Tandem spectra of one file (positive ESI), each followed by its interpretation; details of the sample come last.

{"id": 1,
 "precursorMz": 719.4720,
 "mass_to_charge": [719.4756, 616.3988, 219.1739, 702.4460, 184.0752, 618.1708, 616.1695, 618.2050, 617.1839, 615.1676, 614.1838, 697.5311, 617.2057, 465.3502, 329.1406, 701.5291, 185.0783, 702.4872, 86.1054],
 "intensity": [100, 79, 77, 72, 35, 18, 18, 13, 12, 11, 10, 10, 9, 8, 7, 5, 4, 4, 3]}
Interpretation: Precursor loses NH3 to 702.4460. Candidate ion formulas, none certain: C42H63N4O6+ 0.14; C40H64N4NaO6+ 0.09. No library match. It comes off at 309 s.

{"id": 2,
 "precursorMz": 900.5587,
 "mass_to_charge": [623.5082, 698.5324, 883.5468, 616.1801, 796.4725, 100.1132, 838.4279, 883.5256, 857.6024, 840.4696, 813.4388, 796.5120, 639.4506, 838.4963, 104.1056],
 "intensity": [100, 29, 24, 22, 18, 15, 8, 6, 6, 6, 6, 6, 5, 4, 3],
 "ion": ["", "", "", "", "C46H69O9P+•", "", "", "", "", "", "", "C43H75NO10P+", "", "", ""]}
Interpretation: Tentative composition C47H83NO13P+. It comes off at 309 s.

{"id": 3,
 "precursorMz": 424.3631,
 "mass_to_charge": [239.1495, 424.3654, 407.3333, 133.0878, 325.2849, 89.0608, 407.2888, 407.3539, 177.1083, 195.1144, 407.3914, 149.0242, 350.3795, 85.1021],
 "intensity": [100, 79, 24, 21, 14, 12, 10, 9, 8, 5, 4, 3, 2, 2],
 "ion": ["C10H23O6+", "C22H50NO6+ (precursor)", "", "", "", "", "", "", "", "", "", "", "", ""]}
Interpretation: Tentative composition C22H50NO6+. This spectrum alone may not be enough to confirm it. It comes off at 309 s.
Ranked candidates for C22H46O6 [M+NH4]+: Laureth-5, CCCCCCCCCCCCOCCOCCOCCOCCOCCO, p=46%; other, p=54%

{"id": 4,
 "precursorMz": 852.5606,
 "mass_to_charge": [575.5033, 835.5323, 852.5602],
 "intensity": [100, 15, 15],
 "ion": ["C37H67O4+", "C43H80O13P+ (loss of NH3)", "C43H83NO13P+ (precursor)"]}
Interpretation: Likely formula C43H79O13P ([M+NH4]+, ion C43H83NO13P+). Class: Glycerophospholipids. It comes off at 311 s.

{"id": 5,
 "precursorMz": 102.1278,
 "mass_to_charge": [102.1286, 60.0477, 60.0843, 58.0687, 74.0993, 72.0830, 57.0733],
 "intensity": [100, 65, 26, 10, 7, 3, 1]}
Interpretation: Tentative composition C6H16N+. It comes off at 312 s.

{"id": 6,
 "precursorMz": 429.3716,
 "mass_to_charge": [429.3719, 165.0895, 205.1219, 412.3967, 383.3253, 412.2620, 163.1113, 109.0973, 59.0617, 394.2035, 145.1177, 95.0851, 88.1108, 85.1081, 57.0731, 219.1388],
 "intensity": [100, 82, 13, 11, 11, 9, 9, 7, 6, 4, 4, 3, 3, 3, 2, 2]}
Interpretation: Ion formula C29H49O2+; adduct and structure open. This scan alone may not settle the call. It comes off at 312 s.

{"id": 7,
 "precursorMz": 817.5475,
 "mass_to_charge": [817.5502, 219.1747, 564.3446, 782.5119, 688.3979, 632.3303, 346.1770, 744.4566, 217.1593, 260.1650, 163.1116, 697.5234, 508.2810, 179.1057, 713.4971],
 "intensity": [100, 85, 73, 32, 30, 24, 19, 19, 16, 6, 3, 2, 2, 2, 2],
 "ion": ["C48H73N4O7+ (precursor)", "C15H23O+", "C33H46N3O5+", "C48H68N3O6+ (loss of H2O + NH3)", "C40H54N3O7+", "", "C18H24N3O4+", "C44H62N3O7+ (loss of C4H11N)", "C15H21O+", "C16H22NO2+", "", "", "", "", ""]}
Interpretation: Likely formula C48H69N3O7 ([M+NH4]+, ion C48H73N4O7+). Class: Benzene and substituted derivatives. It comes off at 314 s.
Ranked candidates for C48H69N3O7 [M+NH4]+: CC(C)(C)c1cc(Cn2c(=O)n(Cc3cc(C(C)(C)C)c(O)c(C(C)(C)C)c3)c(=O)n(C(O)c3cc(C(C)(C)C)c(O)c(C(C)(C)C)c3)c2=O)cc(C(C)(C)C)c1O (in silico), p=12%; CC(C)(C)c1cc(Cn2c(=O)n(Cc3cc(C(C)(C)C)c(O)c(C(C)(C)C)c3)c(=O)n(Cc3cc(C(C)(C)C)c(O)c(C(C)(C)CO)c3)c2=O)cc(C(C)(C)C)c1O (in silico), p=4%; other, p=84%

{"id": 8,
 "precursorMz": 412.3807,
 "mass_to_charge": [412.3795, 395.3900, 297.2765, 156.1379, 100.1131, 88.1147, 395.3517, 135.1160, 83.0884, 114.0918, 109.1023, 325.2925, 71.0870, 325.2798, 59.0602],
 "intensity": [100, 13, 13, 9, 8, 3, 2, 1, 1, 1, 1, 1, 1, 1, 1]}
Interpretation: Ion formula C25H50NO3+; adduct and structure open. It comes off at 315 s.

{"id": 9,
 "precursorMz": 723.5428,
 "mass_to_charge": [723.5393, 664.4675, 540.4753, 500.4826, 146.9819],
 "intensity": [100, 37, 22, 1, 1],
 "ion": ["C39H77N2NaO6P+ (precursor)", "C36H68NNaO6P+ (loss of C3H9N)", "C34H63NNaO2+", "", ""]}
Interpretation: Tentatively the lipid SM 34:2;O2 (C39H77N2O6P, [M+Na]+). It comes off at 321 s.

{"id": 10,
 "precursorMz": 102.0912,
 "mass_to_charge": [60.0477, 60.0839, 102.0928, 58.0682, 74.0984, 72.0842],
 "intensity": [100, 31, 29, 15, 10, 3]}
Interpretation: Tentative composition C5H12NO+. It comes off at 322 s.

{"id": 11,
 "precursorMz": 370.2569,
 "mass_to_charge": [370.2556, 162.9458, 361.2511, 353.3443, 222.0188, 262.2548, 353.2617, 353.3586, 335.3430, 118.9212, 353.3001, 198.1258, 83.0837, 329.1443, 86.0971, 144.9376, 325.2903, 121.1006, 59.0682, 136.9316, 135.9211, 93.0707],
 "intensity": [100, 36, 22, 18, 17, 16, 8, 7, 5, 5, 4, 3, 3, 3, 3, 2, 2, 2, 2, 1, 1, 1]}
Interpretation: Low-mass fragments fit 121.1006 C9H13+, 86.0971 C5H12N+. No formula scored well. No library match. It comes off at 322 s.

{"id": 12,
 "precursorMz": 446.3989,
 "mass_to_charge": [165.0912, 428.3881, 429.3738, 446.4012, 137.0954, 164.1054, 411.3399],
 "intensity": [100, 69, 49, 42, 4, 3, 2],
 "ion": ["C10H13O2+", "C29H50NO+ (loss of H2O)", "C29H49O2+ (loss of NH3)", "C29H52NO2+ (precursor)", "", "", ""]}
Interpretation: Tentative composition C29H52NO2+. Another ion of the same compound would help confirm this. It comes off at 323 s.

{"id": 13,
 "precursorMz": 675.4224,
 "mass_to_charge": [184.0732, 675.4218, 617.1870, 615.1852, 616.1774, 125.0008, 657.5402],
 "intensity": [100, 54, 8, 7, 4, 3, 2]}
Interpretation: Candidate ion formulas, none certain: C40H60NaO7+ 0.09. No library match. It comes off at 324 s.

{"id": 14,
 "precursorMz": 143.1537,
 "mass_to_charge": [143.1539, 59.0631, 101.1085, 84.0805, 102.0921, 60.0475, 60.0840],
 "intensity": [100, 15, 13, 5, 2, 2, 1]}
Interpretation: Likely formula C8H18N2 ([M+H]+, ion C8H19N2+). It comes off at 325 s.

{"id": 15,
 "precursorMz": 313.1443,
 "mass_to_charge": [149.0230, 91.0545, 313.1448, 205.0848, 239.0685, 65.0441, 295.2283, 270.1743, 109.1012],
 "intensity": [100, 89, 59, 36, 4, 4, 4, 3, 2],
 "ion": ["C8H5O3+", "C7H7+", "C19H21O4+ (precursor)", "", "", "", "", "", ""]}
Interpretation: [M+H]+ of C19H20O4; probably Benzyl butyl phthalate, CCCCOC(=O)c1ccccc1C(=O)OCc1ccccc1 or a near isomer. Class: Benzene and substituted derivatives. It comes off at 325 s.
Ranked candidates for C19H20O4 [M+H]+: Benzyl butyl phthalate, CCCCOC(=O)c1ccccc1C(=O)OCc1ccccc1, p=45%; other, p=55%

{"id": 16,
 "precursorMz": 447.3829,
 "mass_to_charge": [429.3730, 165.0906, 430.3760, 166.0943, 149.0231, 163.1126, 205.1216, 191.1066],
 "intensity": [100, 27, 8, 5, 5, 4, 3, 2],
 "ion": ["C29H49O2+ (loss of H2O)", "C10H13O2+", "", "", "", "C11H15O+", "", ""]}
Interpretation: [M+H]+ of C29H50O3; a weak lead is Tocopherylquinone, CC1=C(C)C(=O)C(CCC(C)(O)CCCC(C)CCCC(C)CCCC(C)C)=C(C)C1=O or something close to it. Class: Prenol lipids. It comes off at 326 s.
Ranked candidates for C29H50O3 [M+H]+: Tocopherylquinone, CC1=C(C)C(=O)C(CCC(C)(O)CCCC(C)CCCC(C)CCCC(C)C)=C(C)C1=O, p=57%; Cc1c(O)c(C)c2c(c1CO)OC(C)(CCCC(C)CCCC(C)CCCC(C)C)CC2, p=8%; Cc1c(C)c2c(c(C)c1O)CCC(C)(CCCC(C)CCCC(C)CCCC(C)(C)O)O2, p=7%; 13-hydroxy-alpha-tocopherol, Cc1c(C)c2c(c(C)c1O)CCC(C)(CCCC(C)CCCC(C)CCCC(C)CO)O2, p=3%; other, p=25%

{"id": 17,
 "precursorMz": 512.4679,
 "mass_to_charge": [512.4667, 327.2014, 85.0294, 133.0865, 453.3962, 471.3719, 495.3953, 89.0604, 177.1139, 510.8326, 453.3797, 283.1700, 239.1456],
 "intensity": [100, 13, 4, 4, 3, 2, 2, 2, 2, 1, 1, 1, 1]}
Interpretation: Tentative composition C31H62NO4+. It comes off at 328 s.

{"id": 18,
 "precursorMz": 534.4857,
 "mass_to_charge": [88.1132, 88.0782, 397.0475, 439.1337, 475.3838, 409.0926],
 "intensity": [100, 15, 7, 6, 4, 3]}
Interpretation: Low-mass fragments fit 88.1132 C5H14N+. Candidate ion formulas, none certain: C34H64NO3+ 0.19. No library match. It comes off at 328 s.

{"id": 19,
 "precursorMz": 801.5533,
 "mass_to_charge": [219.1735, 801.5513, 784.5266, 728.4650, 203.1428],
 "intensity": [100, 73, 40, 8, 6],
 "ion": ["C13H21N3+•", "C48H73N4O6+ (precursor)", "C48H70N3O6+ (loss of NH3)", "C44H62N3O6+ (loss of C4H11N)", "C14H19O+"]}
Interpretation: [M+NH4]+ of C48H69N3O6; best candidate, uncertain: Irganox 3114, CC(C)(C)c1cc(Cn2c(=O)n(Cc3cc(C(C)(C)C)c(O)c(C(C)(C)C)c3)c(=O)n(Cc3cc(C(C)(C)C)c(O)c(C(C)(C)C)c3)c2=O)cc(C(C)(C)C)c1O. Class: Benzene and substituted derivatives. It comes off at 331 s.
Ranked candidates for C48H69N3O6 [M+NH4]+: Irganox 3114, CC(C)(C)c1cc(Cn2c(=O)n(Cc3cc(C(C)(C)C)c(O)c(C(C)(C)C)c3)c(=O)n(Cc3cc(C(C)(C)C)c(O)c(C(C)(C)C)c3)c2=O)cc(C(C)(C)C)c1O, p=66%; other, p=34%

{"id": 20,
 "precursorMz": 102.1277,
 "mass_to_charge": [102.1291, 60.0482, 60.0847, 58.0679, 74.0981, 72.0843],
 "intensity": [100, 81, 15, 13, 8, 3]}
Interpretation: Tentative composition C6H16N+. It comes off at 332 s.

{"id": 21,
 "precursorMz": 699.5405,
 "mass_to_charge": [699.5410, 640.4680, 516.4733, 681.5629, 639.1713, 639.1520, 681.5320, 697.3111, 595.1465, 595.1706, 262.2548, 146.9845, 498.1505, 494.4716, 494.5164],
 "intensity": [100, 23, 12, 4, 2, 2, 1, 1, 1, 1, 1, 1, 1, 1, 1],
 "ion": ["C37H77N2NaO6P+ (precursor)", "C34H68NNaO6P+ (loss of C3H9N)", "", "", "", "", "C37H75N2NaO5P+ (loss of H2O)", "", "", "", "", "", "", "", ""]}
Interpretation: Likely formula C37H77N2O6P ([M+Na]+, ion C37H77N2NaO6P+). It comes off at 333 s.

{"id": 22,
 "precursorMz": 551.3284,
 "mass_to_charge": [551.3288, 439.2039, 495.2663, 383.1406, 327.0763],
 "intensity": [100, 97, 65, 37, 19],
 "ion": ["C34H48O4P+ (precursor)", "C26H32O4P+", "C30H40O4P+ (loss of C4H8)", "C22H24O4P+", ""]}
Interpretation: [M+H]+ of C34H47O4P; best candidate, uncertain: bis(2,4-ditert-butylphenyl) phenyl phosphate, CC(C)(C)c1ccc(OP(=O)(Oc2ccccc2)Oc2ccc(C(C)(C)C)cc2C(C)(C)C)c(C(C)(C)C)c1. Class: Organic phosphoric acids and derivatives. It comes off at 335 s.
Ranked candidates for C34H47O4P [M+H]+: bis(2,4-ditert-butylphenyl) phenyl phosphate, CC(C)(C)c1ccc(OP(=O)(Oc2ccccc2)Oc2ccc(C(C)(C)C)cc2C(C)(C)C)c(C(C)(C)C)c1, p=55%; other, p=45%

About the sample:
Method: positive mode
Run type: pooled QC
Study: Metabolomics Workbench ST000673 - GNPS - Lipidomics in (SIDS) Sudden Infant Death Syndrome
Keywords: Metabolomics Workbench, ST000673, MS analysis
